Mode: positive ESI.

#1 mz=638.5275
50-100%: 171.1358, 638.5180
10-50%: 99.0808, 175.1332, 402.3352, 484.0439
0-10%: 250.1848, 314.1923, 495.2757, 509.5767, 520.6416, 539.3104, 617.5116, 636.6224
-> No annotation. Retention 8.5 min.

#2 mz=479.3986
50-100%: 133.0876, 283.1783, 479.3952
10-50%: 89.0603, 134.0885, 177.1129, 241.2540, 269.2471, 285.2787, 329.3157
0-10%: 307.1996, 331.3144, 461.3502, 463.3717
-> Tentative composition C26H55O7+. This scan alone may not settle the call. (p = 0.72). Retention 7.3 min.
Structure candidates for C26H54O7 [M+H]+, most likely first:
- 3,6,9,12,15,18-Hexaoxadotriacontan-1-ol, CCCCCCCCCCCCCCOCCOCCOCCOCCOCCOCCO, p=0.13
- CCCCCCCCCCOCCOCCOCCOCCOCCOCCOCCCC, p=0.04
- CCCCCCCCCCOCCOCCOCCOCCOCCOCCCCCCO, p=0.03
- CCCCCCCCCCCCCCC(O)COCCOCCOCCOCCOCCO, p=0.03
- something else, p=0.77
Annotated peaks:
- 479.3952: C26H55O7+ (precursor)
- 285.2787: C18H37O2+
- 283.1783: C12H27O7+
- 241.2540: C16H33O+

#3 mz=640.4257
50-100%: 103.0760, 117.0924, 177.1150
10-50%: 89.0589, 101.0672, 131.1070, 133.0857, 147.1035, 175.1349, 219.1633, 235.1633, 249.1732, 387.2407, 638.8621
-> Low-mass fragments fit 89.0589 C4H9O2+. Often a marker: 89.0589 (polyethylene glycol unit); isomers are possible. Retention 5.9 min.

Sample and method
Source: Homo sapiens
Acquired on: maXis
Extract: ethanol-water 1:1
Clinical group: healthy
Method: C18 reverse phase, ESI positive, maXis
Material: facial skin swab
Title: Shiseido skin samples
Repository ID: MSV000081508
